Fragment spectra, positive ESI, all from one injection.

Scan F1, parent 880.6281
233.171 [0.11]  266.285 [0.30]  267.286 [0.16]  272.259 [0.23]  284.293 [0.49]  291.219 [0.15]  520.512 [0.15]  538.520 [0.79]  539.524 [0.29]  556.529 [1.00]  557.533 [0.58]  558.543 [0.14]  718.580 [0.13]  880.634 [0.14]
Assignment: Neutral losses: C6H10O5 to 718.580, C12H20O10 to 556.529. Elutes at 524 s.

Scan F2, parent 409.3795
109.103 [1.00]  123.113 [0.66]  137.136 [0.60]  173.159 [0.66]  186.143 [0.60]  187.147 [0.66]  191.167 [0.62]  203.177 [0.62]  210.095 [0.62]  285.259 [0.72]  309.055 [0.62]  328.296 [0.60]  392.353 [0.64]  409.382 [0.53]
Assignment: Neutral losses: NH3 to 392.353. Small ions: 109.103 C8H13+. Elutes at 548 s.

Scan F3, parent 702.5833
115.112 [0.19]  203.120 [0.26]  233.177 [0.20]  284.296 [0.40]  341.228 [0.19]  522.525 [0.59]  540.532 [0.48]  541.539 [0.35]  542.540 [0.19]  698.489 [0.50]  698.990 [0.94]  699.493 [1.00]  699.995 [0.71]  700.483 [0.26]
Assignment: Tentative composition C40H80NO8+. Much of the strong signal is not assigned to this ion. Elutes at 554 s.

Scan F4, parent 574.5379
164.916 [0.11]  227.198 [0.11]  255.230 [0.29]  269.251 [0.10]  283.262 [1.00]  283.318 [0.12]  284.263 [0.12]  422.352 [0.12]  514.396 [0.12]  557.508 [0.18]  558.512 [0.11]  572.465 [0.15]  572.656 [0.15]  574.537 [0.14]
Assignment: Neutral losses: NH3 to 557.508. Elutes at 595 s.

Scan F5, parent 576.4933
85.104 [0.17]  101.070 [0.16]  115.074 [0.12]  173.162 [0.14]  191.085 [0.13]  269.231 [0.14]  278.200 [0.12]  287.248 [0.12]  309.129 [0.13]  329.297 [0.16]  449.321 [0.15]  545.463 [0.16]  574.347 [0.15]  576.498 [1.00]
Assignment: Composition C34H67NNaO4+; not identified further. Another ion of the same compound would help confirm this. Elutes at 571 s.

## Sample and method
Species: Homo sapiens
Acquired on: maXis
Preparation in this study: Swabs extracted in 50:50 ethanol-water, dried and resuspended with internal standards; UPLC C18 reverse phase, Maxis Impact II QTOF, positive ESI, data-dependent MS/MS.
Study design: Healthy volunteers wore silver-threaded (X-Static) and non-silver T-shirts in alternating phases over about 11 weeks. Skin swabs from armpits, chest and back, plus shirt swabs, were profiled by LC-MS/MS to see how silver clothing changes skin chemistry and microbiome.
Sample: clinical group: healthy; method: reverse phase C18, positive ESI, Maxis Impact II; material: skin swab, armpit; time: Week 3
Dataset: Lululemon clothes study
